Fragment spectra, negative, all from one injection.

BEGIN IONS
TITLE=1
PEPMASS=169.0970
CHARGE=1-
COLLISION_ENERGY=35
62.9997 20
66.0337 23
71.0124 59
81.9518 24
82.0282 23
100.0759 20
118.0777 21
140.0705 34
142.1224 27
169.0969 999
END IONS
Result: The ion is C8H13N2O2-. This scan alone may not settle the call. tR 26.7 min.

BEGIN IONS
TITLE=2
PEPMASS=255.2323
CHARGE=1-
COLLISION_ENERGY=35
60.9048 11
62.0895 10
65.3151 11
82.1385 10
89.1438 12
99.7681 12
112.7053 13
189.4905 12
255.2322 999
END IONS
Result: Best ion formula, uncertain: C16H31O2-. This scan alone may not settle the call. tR 26.7 min.

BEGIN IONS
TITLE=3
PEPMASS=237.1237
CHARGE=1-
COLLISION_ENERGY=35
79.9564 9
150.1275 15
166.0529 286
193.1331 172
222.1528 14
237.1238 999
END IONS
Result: Best ion formula, uncertain: C12H17N2O3-. tR 26.8 min.

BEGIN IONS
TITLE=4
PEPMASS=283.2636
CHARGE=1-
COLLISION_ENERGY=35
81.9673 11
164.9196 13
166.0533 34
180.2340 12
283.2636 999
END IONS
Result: The ion is C18H35O2-. tR 26.8 min.

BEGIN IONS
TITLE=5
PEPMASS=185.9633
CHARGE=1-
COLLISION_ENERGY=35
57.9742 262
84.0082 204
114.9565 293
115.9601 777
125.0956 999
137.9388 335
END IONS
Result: Reads as inorganic or metal-containing ion. tR 26.8 min.

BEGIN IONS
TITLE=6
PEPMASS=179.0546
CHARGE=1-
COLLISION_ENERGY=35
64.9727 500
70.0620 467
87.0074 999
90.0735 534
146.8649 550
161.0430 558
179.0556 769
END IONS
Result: Best ion formula, uncertain: C6H11O6-. This ion alone may not settle the call. tR 27.0 min.

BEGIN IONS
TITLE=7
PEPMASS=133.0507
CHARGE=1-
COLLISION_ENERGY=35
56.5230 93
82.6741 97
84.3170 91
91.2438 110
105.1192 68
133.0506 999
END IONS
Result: Best ion formula, uncertain: C5H9O4-. This scan alone may not settle the call. tR 27.1 min.

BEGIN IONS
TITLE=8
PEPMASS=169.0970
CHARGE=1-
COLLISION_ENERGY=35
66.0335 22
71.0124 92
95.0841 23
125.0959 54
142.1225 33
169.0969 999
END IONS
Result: Best ion formula, uncertain: C8H13N2O2-. The call may need more than this one scan. tR 27.1 min.

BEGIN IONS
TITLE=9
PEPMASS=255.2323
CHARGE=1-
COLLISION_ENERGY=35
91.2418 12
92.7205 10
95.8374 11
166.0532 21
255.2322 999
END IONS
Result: The ion is C16H31O2-. This scan alone may not settle the call. tR 27.1 min.

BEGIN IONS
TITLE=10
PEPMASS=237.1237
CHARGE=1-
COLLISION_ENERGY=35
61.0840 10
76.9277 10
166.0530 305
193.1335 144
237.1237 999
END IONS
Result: Best ion formula, uncertain: C12H17N2O3-. tR 27.2 min.

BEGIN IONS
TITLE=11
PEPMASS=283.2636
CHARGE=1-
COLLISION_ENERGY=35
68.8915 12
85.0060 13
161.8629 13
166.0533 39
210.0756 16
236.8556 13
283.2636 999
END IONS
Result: Best ion formula, uncertain: C18H35O2-. tR 27.2 min.

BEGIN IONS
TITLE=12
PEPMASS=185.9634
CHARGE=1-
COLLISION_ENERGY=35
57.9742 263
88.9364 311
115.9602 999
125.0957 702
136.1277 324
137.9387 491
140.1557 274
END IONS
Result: Reads as inorganic or metal-containing ion. This scan alone may not settle the call. tR 27.3 min.

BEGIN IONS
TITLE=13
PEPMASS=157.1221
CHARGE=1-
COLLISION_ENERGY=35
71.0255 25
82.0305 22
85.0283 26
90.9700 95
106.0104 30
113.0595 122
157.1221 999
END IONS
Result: No annotation. tR 27.3 min.

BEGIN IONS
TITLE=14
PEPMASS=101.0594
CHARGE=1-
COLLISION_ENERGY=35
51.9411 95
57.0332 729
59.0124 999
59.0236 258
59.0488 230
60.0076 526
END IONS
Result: Losses from the precursor: C2H2O to 59.0488, C3H6 to 59.0124. tR 27.3 min.

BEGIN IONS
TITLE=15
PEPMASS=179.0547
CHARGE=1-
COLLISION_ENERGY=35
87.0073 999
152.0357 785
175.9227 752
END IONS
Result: Best ion formula, uncertain: C6H11O6-. This ion alone may not settle the call. tR 27.4 min.

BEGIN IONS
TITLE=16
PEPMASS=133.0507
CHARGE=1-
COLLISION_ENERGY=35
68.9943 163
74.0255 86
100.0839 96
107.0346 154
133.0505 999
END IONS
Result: Best ion formula, uncertain: C5H9O4-. tR 27.5 min.

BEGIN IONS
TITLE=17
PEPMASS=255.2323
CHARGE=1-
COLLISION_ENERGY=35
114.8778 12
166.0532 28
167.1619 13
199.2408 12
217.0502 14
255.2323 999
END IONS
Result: Best ion formula, uncertain: C16H31O2-. tR 27.5 min.

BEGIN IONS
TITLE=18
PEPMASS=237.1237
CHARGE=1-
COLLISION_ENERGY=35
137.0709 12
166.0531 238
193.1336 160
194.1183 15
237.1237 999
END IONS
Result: Best ion formula, uncertain: C12H17N2O3-. This scan alone may not settle the call. tR 27.6 min.

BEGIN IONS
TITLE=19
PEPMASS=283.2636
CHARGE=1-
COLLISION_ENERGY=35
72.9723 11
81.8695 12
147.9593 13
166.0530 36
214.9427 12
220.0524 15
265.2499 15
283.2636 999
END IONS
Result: Best ion formula, uncertain: C18H35O2-. tR 27.6 min.

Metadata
Source: Mus musculus
Instrument: Thermo Q Exactive Orbitrap
Material: fetal brain
Genotype: wild type dam
Treatment: 13C-glucose infusion of dam for 3 hours
Health: normal pregnancy (euglycemic)
Time: embryonic day 15
Study: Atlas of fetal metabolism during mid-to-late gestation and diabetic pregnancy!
